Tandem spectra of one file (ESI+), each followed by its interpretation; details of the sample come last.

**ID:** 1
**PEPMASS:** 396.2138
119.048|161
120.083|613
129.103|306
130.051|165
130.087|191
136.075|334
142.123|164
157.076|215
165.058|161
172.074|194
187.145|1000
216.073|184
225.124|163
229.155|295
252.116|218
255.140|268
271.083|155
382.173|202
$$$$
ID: Best ion formula, uncertain: C19H30N3O6+. This scan alone may not settle the call. RT 2.8 min.
Candidates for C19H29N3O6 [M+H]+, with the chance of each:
- Thr-Ile-Tyr, CCC(C)C(NC(=O)C(N)C(C)O)C(=O)NC(Cc1ccc(O)cc1)C(=O)O, p=0.05
- Thr-Leu-Tyr, CC(C)CC(NC(=O)C(N)C(C)O)C(=O)NC(Cc1ccc(O)cc1)C(=O)O, p=0.05
- something else, p=0.90
Assigned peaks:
- 229.155 C11H21N2O3+
- 225.124 C11H17N2O3+
- 172.074 C11H10NO+
- 157.076 C10H9N2+
- 142.123 C8H16NO+
- 136.075 C8H10NO+
- 130.087 C6H12NO2+
- 129.103 C6H13N2O+
- 119.048 C8H7O+

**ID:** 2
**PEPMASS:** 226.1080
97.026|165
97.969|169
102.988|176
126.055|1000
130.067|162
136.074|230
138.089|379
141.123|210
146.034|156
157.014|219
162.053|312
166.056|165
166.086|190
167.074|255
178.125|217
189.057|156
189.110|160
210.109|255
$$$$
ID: Best ion formula, uncertain: C11H16NO4+. Some main peaks are unassigned, so the spectrum may be mixed. RT 2.0 min.

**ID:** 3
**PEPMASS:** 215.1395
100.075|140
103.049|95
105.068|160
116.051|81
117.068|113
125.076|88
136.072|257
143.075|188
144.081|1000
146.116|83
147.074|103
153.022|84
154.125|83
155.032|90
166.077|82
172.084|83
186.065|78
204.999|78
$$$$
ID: Tentative formulas, best first: C10H19N2O3+ (38% of fragment height). Fragments with one fitting formula: 103.049 C3H7N2O2+. RT 2.2 min.

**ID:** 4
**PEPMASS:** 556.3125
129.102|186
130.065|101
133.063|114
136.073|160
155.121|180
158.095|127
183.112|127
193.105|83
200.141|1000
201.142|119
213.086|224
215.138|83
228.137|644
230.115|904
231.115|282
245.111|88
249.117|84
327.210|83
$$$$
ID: Best ion formula, uncertain: C24H42N7O8+. This scan alone may not settle the call. RT 2.8 min.
Candidates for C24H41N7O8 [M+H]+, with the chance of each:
- CCC(C)C(NC(=O)C(N)CC(N)=O)C(=O)NC(C(=O)N1CCCC1C(=O)NC(CC(N)=O)C(=O)O)C(C)C (in silico), p=0.08
- CC(C)CC(NC(=O)C(N)CC(N)=O)C(=O)NC(C(=O)N1CCCC1C(=O)NC(CC(N)=O)C(=O)O)C(C)C (in silico), p=0.03
- something else, p=0.89
Assigned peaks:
- 327.210 C13H31N2O7+
- 231.115 C18H15+
- 228.137 C15H18NO+
- 215.138 C10H19N2O3+
- 213.086 C9H13N2O4+
- 183.112 C9H15N2O2+
- 158.095 C11H12N+
- 130.065 C9H8N+
- 129.102 C6H13N2O+

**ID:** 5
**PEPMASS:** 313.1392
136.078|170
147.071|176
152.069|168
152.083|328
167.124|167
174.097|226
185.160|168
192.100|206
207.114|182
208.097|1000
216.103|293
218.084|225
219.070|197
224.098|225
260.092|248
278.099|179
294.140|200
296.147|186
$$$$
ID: Best ion formula, uncertain: C14H21N2O6+. This scan alone may not settle the call. RT 1.8 min.

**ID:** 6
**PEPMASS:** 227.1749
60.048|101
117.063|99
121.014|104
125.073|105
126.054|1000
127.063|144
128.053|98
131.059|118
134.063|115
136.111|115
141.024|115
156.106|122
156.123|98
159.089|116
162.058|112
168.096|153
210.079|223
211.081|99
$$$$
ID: Best ion formula, uncertain: C12H23N2O2+. RT 1.9 min.

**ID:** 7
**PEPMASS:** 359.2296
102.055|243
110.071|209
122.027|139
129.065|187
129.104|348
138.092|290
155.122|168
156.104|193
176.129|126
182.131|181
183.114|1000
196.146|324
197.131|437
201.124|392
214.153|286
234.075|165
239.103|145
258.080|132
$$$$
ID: Best ion formula, uncertain: C16H31N4O5+. This spectrum alone may not be enough to confirm it. RT 2.4 min.
Assigned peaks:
- 201.124 C9H17N2O3+
- 183.114 C9H15N2O2+
- 176.129 C8H18NO3+
- 138.092 C8H12NO+
- 129.065 C5H9N2O2+
- 110.071 C5H8N3+
- 102.055 C4H8NO2+

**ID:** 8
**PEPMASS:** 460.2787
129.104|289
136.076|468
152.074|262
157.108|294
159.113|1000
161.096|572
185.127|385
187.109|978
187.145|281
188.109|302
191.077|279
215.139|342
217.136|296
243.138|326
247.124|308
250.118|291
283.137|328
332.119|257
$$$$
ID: Best ion formula, uncertain: C20H38N5O7+. This scan alone may not settle the call. RT 2.7 min.
Assigned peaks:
- 332.119 C11H18N5O7+
- 250.118 C12H16N3O3+
- 247.124 C17H15N2+
- 243.138 C16H19O2+
- 215.139 C10H19N2O3+
- 191.077 C5H11N4O4+
- 161.096 C11H13O+
- 159.113 C7H15N2O2+
- 157.108 C6H13N4O+
- 136.076 C8H10NO+

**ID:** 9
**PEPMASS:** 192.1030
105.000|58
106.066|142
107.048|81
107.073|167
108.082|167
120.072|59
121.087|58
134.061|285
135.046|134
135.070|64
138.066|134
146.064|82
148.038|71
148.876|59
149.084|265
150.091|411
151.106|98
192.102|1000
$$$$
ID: Best ion formula, uncertain: C11H14NO2+. RT 2.6 min.

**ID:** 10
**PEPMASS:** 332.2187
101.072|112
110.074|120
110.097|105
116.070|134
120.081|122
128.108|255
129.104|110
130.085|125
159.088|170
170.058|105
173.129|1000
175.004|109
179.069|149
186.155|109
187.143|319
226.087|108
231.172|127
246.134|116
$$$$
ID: Ion C15H30N3O5+, likely [M+H]+ of C15H29N3O5; structure open. This scan alone may not settle the call. RT 2.3 min.
Assigned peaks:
- 246.134 C11H20NO5+
- 187.143 C9H19N2O2+
- 179.069 C10H11O3+
- 173.129 C8H17N2O2+
- 170.058 C11H8NO+
- 130.085 C6H12NO2+
- 128.108 C7H14NO+
- 120.081 C8H10N+
- 116.070 C5H10NO2+
- 110.097 C7H12N+
- 101.072 C4H9N2O+

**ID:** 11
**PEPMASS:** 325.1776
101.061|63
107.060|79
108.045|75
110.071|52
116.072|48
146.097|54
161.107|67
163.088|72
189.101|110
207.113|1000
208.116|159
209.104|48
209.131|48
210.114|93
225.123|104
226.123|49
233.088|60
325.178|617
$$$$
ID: Best ion formula, uncertain: C16H25N2O5+. RT 2.5 min.
Assigned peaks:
- 325.178 C16H25N2O5+ (precursor)
- 226.123 C15H16NO+
- 225.123 C11H17N2O3+
- 207.113 C11H15N2O2+
- 189.101 C11H13N2O+
- 161.107 C10H13N2+
- 146.097 C10H12N+
- 108.045 C6H6NO+
- 107.060 C6H7N2+

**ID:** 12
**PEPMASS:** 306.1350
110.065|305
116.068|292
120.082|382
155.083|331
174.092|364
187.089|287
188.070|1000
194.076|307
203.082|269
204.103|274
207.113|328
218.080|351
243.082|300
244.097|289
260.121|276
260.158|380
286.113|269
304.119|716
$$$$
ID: Best ion formula, uncertain: C16H20NO5+. Some main peaks are unassigned, so the spectrum may be mixed. RT 1.8 min.

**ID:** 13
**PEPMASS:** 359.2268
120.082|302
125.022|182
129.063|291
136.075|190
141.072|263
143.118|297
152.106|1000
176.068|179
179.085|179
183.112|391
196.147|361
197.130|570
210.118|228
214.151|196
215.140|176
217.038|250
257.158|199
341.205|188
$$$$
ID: Not annotated. RT 2.0 min.

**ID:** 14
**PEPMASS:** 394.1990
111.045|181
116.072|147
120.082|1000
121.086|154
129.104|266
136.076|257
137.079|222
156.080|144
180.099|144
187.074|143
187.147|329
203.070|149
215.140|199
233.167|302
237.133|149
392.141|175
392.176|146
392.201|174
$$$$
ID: Best ion formula, uncertain: C19H28N3O6+. This scan alone may not settle the call. RT 2.7 min.

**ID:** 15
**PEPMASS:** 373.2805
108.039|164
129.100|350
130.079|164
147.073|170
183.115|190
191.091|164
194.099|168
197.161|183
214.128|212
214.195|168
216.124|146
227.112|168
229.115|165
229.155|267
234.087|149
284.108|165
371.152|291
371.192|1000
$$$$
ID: Composition C18H37N4O4+; not identified further. This scan alone may not settle the call. Some main peaks are unassigned, so the spectrum may be mixed. RT 1.9 min.

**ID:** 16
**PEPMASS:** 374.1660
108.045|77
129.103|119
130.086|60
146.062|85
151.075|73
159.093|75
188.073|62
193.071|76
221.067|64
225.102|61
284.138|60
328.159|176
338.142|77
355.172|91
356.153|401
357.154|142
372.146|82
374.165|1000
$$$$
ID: Neutral losses: H2O to 356.153, 2 H2O to 338.142, CH2O2 to 328.159. Fragments with one fitting formula: 129.103 C6H13N2O+, 108.045 C6H6NO+. RT 2.4 min.

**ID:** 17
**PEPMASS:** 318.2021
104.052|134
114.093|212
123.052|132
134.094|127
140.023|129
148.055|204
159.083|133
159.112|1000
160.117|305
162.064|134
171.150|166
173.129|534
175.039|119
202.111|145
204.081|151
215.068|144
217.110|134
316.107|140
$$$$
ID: Best ion formula, uncertain: C14H28N3O5+. This scan alone may not settle the call. RT 2.2 min.
Candidates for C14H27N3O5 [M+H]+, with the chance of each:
- Val-Ser-Ile, CCC(C)C(NC(=O)C(CO)NC(=O)C(N)C(C)C)C(=O)O, p=0.04
- Ser-Val-Ile, CCC(C)C(NC(=O)C(NC(=O)C(N)CO)C(C)C)C(=O)O, p=0.03
- Ser-Val-Leu, CC(C)CC(NC(=O)C(NC(=O)C(N)CO)C(C)C)C(=O)O, p=0.03
- something else, p=0.90
Assigned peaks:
- 173.129 C8H17N2O2+
- 159.112 C7H15N2O2+

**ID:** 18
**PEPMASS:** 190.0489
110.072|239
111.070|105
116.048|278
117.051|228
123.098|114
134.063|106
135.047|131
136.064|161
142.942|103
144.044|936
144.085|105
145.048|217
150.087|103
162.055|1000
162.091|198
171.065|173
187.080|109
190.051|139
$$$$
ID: Ion C10H8NO3+, likely [M+H]+ of C10H7NO3; structure open. Some main peaks are unassigned, so the spectrum may be mixed. RT 1.9 min.

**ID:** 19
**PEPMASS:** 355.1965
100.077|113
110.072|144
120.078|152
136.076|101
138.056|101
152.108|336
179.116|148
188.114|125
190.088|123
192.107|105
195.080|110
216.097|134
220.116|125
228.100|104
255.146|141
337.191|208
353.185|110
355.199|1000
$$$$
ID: Fragments with one fitting formula: 152.108 C9H14NO+, 138.056 C7H8NO2+, 136.076 C8H10NO+, 100.077 C5H10NO+. Commonly read as 136.076 (tyrosine immonium), though other structures fit. RT 2.5 min.

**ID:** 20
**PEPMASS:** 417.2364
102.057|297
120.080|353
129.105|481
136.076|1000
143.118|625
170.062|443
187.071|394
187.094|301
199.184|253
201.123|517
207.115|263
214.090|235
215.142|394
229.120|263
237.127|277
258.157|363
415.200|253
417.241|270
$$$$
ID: Fragments with one fitting formula: 136.076 C8H10NO+, 120.080 C8H10N+. Commonly read as 136.076 (tyrosine immonium), 120.080 (phenylalanine immonium), though other structures fit. RT 2.7 min.

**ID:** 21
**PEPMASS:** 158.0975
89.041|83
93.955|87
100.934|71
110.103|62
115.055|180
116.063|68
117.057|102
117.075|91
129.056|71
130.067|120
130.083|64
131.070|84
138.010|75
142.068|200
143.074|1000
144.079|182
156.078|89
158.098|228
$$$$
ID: Ion C11H12N+, likely [M+H]+ of C11H11N; structure open. This scan alone may not settle the call. RT 2.7 min.
Assigned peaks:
- 158.098 C11H12N+ (precursor)
- 115.055 C9H7+

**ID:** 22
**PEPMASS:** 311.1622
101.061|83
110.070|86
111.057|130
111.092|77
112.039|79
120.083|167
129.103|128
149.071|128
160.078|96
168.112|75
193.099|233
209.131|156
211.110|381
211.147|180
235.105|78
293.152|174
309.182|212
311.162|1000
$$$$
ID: Neutral losses: H2O to 293.152. Fragments with one fitting formula: 129.103 C6H13N2O+, 112.039 C5H6NO2+, 111.092 C6H11N2+, 101.061 C5H9O2+. RT 2.8 min.

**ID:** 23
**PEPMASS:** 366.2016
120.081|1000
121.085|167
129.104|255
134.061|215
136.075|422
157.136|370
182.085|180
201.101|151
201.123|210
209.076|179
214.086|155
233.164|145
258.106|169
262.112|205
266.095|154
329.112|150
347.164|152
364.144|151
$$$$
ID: Best ion formula, uncertain: C18H28N3O5+. RT 2.7 min.

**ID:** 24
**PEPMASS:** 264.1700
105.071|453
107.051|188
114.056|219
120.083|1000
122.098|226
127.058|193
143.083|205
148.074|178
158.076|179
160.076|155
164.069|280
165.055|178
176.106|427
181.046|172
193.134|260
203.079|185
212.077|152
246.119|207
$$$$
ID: Fragments with one fitting formula: 114.056 C5H8NO2+. RT 2.3 min.

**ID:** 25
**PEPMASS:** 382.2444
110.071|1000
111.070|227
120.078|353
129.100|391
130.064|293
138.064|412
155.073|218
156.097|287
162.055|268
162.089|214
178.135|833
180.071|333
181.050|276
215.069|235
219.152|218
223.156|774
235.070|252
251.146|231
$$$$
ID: Best ion formula, uncertain: C18H32N5O4+. This scan alone may not settle the call. RT 2.0 min.
Candidates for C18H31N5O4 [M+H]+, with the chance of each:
- CCC(C)C(NC(=O)C(NC(=O)C(N)Cc1cnc[nH]1)C(C)CC)C(=O)O, p=0.10
- CC(C)CC(NC(=O)C(CC(C)C)NC(=O)C(N)Cc1cnc[nH]1)C(=O)O, p=0.08
- CC(C)CC(N)C(=O)NC(Cc1cnc[nH]1)C(=O)NC(CC(C)C)C(=O)O, p=0.07
- CCC(C)C(NC(=O)C(N)Cc1cnc[nH]1)C(=O)NC(CC(C)C)C(=O)O, p=0.07
- CCC(C)C(NC(=O)C(Cc1cnc[nH]1)NC(=O)C(N)CC(C)C)C(=O)O, p=0.06
- something else, p=0.62
Assigned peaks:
- 223.156 C11H19N4O+
- 162.055 C9H8NO2+
- 130.064 C9H8N+
- 110.071 C5H8N3+

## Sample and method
Listed for the study as a whole: Homo sapiens, Rattus norvegicus
MS platform: maXis
Preparation in this study: Stool extracts, C18 reversed-phase UHPLC, Bruker maXis Impact QTOF, positive polarity LC-MS/MS.
Sample: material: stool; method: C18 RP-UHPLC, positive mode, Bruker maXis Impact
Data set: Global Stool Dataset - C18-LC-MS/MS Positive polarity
